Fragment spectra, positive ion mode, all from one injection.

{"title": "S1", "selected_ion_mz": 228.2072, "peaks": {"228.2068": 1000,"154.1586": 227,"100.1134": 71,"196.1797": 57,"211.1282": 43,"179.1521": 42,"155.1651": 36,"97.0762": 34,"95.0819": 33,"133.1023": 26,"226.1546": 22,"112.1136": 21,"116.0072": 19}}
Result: Mass differences fit CH4O to 196.1797. Fragments with one fitting formula: 154.1586 C10H20N+, 97.0762 C5H9N2+. Formula: undetermined. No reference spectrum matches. tR 2.9 min.

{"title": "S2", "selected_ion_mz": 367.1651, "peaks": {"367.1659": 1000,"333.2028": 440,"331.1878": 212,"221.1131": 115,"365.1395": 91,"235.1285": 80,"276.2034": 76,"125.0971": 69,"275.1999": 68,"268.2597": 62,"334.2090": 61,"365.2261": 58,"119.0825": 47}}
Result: Ion formula probably C18H29ClNaO4+. This scan alone may not settle the call. tR 3.8 min.

{"title": "S3", "selected_ion_mz": 699.3561, "peaks": {"699.3571": [1000, "precursor"],"537.3021": [176, "C27H46NaO9+"],"538.3085": [59, "C27H47NaO9+•"],"353.2750": 43,"697.3425": 37,"275.2018": [32, "C18H27O2+"],"438.1925": 29,"276.1977": 29,"354.2708": 29,"539.3104": 26,"333.2087": 26,"347.0969": 25,"228.0553": 24}}
Result: Ion formula probably C33H56NaO14+. tR 3.8 min.

{"title": "S4", "selected_ion_mz": 410.2564, "peaks": {"156.0319": [1000, "C3H10NO4S+"],"138.0212": [365, "C3H8NO3S+"],"392.2430": 264,"410.2561": [257, "precursor"],"393.2482": 121,"331.1831": 83,"333.1854": 78,"359.1434": 68}}
Result: Ion C19H40NO6S+, likely [M+H]+ of C19H39NO6S; structure open. tR 4.4 min.

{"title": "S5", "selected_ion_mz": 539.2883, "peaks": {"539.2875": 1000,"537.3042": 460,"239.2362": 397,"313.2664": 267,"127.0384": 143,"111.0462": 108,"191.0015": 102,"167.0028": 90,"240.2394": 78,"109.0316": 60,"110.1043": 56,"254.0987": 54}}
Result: Ion formula probably C25H47O10S+. Another ion of the same compound would help confirm this. tR 4.9 min.

{"title": "S6", "selected_ion_mz": 794.4094, "peaks": {"794.4105": [1000, "precursor"],"487.2867": 84,"462.1895": 78,"610.2001": [72, "C31H31N4NaO8+•"],"720.3820": 72,"191.0016": 72,"672.3086": 58,"313.2779": [53, "C22H35N+•"],"439.2571": 51,"331.2804": 50,"314.2687": [47, "C18H36NO3+"]}}
Result: Ion C43H57N5NaO8+, likely [M+Na]+ of C43H57N5O8; structure open. Another ion of the same compound would help confirm this. tR 5.0 min.

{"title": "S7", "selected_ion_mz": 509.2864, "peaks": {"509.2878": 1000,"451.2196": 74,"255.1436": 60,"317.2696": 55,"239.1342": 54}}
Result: Ion formula probably C26H46KO7+. Another ion of the same compound would help confirm this. tR 5.5 min.

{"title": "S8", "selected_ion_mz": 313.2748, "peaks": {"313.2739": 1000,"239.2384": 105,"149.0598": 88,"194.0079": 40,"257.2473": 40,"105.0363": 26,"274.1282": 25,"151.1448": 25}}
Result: Ion formula probably C19H37O3+. tR 6.0 min.

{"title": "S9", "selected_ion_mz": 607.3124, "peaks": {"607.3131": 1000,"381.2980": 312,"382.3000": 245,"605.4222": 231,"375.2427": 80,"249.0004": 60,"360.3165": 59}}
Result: Composition C27H52NaO11S+; not identified further. Another ion of the same compound would help confirm this. tR 6.4 min.

{"title": "S10", "selected_ion_mz": 798.5914, "peaks": {"413.2667": [1000, "C26H37O4+"],"149.0234": [175, "C8H5O3+"],"391.2847": [110, "C24H39O4+"],"301.1400": 77,"392.2880": 59,"393.2968": 48,"150.0273": 42,"414.2684": 40,"167.0338": 30,"394.2989": 29,"189.0144": 27,"427.2824": 21}}
Result: Ion formula probably C48H80NO8+. Another ion of the same compound would help confirm this. tR 10.1 min.

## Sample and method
Source: Cyanobacteria
MS platform: maXis
Study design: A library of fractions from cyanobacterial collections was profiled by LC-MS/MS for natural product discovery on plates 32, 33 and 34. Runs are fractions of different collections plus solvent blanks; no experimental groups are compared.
Project: Cyanobacteria Plate 32 33 34
Tags: cyanobacterial extracts
